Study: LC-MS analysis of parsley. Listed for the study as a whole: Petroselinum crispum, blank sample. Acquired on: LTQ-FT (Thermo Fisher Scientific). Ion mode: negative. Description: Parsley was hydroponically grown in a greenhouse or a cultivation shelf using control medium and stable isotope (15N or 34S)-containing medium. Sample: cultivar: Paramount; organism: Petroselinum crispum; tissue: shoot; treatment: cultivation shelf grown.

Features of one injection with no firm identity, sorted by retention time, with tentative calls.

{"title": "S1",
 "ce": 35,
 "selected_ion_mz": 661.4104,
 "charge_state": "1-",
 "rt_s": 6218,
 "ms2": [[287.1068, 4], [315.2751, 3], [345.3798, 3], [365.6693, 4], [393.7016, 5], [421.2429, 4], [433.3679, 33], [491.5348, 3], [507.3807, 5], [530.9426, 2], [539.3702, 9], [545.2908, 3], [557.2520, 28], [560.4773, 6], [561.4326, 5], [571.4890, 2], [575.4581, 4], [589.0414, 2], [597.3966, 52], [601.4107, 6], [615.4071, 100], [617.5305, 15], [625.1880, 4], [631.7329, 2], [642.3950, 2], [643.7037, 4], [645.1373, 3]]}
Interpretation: Ion formula probably C41H57O7-. Class: Prenol lipids.
Fragment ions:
615.4071 C40H55O5- loss of CH2O2
597.3966 C40H53O4- loss of CH2O2 + H2O
561.4326 C38H57O3- loss of C3O4
433.3679 C28H49O3-

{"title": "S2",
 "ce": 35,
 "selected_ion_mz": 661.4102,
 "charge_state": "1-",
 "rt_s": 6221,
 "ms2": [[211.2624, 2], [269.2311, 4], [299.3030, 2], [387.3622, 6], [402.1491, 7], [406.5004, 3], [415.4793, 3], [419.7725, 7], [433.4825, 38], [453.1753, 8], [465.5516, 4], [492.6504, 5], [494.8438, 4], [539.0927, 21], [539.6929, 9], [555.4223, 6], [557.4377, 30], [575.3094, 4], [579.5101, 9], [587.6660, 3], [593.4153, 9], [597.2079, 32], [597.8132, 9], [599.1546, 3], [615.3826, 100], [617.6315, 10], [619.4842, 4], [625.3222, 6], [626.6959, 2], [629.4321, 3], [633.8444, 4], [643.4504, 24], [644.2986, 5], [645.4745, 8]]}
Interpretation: Ion formula probably C41H57O7-. A better scan would help confirm this. Much of the strong signal is not assigned to this ion.

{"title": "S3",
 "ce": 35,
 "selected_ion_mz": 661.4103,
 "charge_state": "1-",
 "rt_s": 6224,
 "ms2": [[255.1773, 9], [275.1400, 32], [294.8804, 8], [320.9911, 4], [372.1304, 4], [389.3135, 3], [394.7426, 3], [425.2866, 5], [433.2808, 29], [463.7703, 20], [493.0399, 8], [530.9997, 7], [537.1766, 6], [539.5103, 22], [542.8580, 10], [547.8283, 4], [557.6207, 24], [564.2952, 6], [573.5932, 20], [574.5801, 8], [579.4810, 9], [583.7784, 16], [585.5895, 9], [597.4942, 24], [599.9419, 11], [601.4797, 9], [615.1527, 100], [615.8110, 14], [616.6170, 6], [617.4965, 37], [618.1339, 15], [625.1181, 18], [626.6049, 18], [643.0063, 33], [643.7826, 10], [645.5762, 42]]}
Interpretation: Ion formula probably C41H57O7-. A better scan would help confirm this. Much of the strong signal is not assigned to this ion.

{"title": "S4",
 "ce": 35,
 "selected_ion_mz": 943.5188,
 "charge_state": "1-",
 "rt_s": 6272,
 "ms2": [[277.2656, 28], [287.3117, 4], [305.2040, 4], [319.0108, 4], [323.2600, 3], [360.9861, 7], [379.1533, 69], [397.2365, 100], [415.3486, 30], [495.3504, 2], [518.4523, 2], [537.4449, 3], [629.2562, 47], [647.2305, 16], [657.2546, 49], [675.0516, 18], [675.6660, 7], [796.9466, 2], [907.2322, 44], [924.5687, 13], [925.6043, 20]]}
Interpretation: Ion formula probably C48H80O16P-.
Fragment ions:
657.2546 C27H46O16P-
629.2562 C26H46O15P-
397.2365 C18H38O7P-
379.1533 C16H28O8P-

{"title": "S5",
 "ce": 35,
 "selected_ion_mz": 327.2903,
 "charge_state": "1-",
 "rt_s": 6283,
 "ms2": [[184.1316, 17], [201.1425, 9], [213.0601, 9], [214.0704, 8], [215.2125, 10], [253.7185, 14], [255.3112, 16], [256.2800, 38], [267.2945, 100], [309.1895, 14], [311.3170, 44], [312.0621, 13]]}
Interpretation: Ion formula probably C20H39O3-. Much of the strong signal is not assigned to this ion.

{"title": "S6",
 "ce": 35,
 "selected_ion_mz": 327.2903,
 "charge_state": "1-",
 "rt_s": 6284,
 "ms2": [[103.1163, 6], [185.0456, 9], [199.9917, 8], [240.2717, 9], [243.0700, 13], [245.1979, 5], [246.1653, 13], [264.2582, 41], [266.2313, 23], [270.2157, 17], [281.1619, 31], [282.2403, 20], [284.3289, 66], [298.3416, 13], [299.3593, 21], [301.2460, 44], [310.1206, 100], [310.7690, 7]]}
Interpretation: Ion formula probably C20H39O3-. Much of the strong signal is not assigned to this ion.

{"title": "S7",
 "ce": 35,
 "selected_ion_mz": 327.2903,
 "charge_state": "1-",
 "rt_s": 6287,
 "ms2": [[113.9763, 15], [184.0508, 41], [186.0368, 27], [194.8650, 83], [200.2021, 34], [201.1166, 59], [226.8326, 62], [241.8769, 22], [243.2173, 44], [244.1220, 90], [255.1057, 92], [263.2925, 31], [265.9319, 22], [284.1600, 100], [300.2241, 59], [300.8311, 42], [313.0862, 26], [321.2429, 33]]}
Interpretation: Ion formula probably C20H39O3-. Much of the strong signal is not assigned to this ion.

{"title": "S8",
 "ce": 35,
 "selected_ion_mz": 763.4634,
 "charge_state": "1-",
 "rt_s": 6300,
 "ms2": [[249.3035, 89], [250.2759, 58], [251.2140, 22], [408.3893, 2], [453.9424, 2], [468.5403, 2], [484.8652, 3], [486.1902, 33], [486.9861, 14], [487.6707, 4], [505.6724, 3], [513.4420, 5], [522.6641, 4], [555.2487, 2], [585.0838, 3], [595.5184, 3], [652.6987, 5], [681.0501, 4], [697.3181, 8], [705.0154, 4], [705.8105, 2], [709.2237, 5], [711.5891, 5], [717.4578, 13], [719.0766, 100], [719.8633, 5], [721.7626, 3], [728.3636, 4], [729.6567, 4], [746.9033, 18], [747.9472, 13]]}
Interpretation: Ion formula probably C42H67O12-. Much of the strong signal is not assigned to this ion.

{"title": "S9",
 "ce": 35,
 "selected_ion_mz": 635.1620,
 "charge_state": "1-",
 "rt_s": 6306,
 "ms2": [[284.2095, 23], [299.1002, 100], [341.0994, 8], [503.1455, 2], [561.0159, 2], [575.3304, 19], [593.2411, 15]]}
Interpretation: Ion formula probably C29H31O16-. A better scan would help confirm this.

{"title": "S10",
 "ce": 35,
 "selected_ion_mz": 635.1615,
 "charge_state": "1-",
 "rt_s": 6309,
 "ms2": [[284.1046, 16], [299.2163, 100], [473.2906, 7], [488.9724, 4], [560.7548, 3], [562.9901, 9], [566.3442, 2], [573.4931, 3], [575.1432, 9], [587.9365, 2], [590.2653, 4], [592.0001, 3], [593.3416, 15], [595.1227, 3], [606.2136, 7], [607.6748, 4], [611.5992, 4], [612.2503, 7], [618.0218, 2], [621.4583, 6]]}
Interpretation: Ion formula probably C29H31O16-. Much of the strong signal is not assigned to this ion.

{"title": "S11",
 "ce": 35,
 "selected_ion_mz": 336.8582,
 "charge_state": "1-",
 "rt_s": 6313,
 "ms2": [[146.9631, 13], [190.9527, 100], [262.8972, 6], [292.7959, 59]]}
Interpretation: Reads as inorganic or metal-containing ion.

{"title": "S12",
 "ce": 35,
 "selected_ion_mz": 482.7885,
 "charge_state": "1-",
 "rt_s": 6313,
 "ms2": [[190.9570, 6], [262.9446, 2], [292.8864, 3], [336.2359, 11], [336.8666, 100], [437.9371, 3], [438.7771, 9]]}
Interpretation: Reads as inorganic or metal-containing ion.

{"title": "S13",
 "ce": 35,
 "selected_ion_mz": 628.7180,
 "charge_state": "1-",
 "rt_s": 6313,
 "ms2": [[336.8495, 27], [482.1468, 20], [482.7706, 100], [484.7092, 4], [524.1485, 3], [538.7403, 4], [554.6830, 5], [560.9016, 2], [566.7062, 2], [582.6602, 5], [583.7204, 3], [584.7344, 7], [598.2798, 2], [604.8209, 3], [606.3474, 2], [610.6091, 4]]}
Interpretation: Reads as inorganic or metal-containing ion.

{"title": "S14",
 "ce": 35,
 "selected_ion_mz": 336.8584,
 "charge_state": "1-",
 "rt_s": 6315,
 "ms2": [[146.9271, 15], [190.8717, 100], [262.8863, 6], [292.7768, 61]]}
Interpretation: Reads as inorganic or metal-containing ion.

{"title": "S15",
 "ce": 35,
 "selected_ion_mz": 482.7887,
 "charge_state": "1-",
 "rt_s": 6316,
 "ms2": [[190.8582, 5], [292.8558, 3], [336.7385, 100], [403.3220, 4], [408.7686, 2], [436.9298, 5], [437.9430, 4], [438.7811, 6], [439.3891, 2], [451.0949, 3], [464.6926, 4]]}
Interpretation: Reads as inorganic or metal-containing ion.

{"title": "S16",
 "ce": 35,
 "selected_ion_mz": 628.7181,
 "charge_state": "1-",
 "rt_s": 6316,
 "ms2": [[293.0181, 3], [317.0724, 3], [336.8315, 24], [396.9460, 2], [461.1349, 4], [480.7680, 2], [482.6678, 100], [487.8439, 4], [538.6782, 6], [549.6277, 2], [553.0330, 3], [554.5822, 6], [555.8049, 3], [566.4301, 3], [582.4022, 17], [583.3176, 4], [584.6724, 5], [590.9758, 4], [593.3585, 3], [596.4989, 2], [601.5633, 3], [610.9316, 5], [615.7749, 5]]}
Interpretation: Reads as inorganic or metal-containing ion.
